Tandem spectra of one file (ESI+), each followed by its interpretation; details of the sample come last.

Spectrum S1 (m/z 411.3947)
100.085 8
108.956 7
138.059 7
139.989 7
191.018 8
197.136 7
207.095 7
266.182 6
271.174 8
309.273 9
310.278 9
311.315 16
312.228 7
324.192 7
324.327 100 C21H42NO+
325.328 22
380.211 7
411.395 43 C25H51N2O2+ precursor
ID: Ion formula probably C25H51N2O2+. A better scan would help confirm this. Retention time: 6.9 min.
Structure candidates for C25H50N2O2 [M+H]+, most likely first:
  N-(3-morpholin-4-ylpropyl)octadecanamide, CCCCCCCCCCCCCCCCCC(=O)NCCCN1CCOCC1 11%
  16-methyl-N-(3-morpholin-4-ylpropyl)heptadecanamide, CC(C)CCCCCCCCCCCCCCC(=O)NCCCN1CCOCC1 10%
  none of these 79%

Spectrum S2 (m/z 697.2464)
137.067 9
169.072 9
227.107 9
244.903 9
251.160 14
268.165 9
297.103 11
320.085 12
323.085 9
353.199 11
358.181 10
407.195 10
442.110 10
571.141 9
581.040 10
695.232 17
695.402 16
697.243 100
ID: Ion formula probably C34H42NaO14+. Another ion of the same compound would help confirm this. Retention time: 3.5 min.

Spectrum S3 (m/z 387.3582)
85.087 4
123.118 7
124.959 4
151.027 4
183.117 4
193.168 4
202.050 4
207.178 4
211.203 10
213.017 4
219.041 4
246.054 4
268.263 100 C17H34NO+
269.266 22
271.278 4
293.213 8
359.145 3
385.221 3
ID: [M]+ of C22H47N2O3; a weak lead is CCCCCCCCCCCCCC(=O)NCCC[N+](C)(C)CC(O)CO or something close to it. A better scan would help confirm this. Retention time: 5.2 min.
Structure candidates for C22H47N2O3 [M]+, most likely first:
  CCCCCCCCCCCCCC(=O)NCCC[N+](C)(C)CC(O)CO 62%
  none of these 38%

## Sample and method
Source: Homo sapiens
MS platform: maXis
Preparation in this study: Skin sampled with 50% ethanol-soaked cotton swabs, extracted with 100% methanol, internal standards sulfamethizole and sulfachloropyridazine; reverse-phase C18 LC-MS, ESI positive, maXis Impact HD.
Time: clinic visit
Side: Left
Treatment: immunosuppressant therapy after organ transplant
Material: hand skin swab
Clinical group: transplant recipients, chronic illness
Method: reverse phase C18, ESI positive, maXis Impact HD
Extract: methanol 100%
Project: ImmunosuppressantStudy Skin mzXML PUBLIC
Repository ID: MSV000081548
